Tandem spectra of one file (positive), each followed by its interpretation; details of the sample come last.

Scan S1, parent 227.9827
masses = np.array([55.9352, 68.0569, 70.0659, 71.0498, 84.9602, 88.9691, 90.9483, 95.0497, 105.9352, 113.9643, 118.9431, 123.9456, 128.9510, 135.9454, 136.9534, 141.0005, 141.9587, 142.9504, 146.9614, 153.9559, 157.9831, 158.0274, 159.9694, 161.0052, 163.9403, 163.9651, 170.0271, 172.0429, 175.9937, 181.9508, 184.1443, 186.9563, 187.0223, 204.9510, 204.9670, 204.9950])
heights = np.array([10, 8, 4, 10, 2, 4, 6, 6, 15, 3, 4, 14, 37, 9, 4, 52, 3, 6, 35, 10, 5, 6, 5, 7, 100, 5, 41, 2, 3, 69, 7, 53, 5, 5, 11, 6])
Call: Likely inorganic or metal-containing ion. RT = 1.2 min

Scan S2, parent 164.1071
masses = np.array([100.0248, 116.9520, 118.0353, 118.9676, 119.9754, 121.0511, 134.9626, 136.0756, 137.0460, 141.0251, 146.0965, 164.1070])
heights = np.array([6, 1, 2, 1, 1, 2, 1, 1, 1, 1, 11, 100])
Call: Likely formula C10H13NO ([M+H]+, ion C10H14NO+). RT = 1.2 min

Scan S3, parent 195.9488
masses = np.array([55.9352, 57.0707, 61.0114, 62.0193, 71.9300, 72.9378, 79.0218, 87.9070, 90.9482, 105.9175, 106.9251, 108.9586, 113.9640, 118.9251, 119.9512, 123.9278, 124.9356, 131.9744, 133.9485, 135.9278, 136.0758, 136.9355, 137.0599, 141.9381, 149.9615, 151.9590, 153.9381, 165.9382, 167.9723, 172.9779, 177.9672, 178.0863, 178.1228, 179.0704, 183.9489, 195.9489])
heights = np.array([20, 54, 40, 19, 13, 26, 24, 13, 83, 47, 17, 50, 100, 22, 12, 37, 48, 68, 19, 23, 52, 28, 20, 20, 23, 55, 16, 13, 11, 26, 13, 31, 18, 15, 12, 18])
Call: Likely inorganic or metal-containing ion. RT = 1.2 min

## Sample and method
Source given for the study: Synechococcus and Environmental
Instrument: Q-Exactive HF
Preparation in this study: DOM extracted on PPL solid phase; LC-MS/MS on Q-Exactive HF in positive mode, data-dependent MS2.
Method: Q-Exactive HF, positive mode, MS2
Study: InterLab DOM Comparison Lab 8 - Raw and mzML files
